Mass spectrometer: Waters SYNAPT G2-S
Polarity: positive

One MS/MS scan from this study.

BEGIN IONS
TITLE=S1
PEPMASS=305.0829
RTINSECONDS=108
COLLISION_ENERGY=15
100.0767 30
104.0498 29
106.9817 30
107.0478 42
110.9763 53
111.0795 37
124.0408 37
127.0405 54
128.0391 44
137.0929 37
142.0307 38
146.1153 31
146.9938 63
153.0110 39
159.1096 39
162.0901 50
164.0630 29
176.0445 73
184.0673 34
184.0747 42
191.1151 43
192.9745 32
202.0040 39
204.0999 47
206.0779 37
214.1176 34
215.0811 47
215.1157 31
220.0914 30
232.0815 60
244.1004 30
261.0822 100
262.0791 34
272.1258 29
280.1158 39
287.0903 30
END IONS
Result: Losses from the precursor: HNCO to 262.0791, C2H8NO4P to 164.0630. Small ions: 104.0498 C7H6N+, 100.0767 C5H10NO+. Formula: undetermined. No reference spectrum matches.
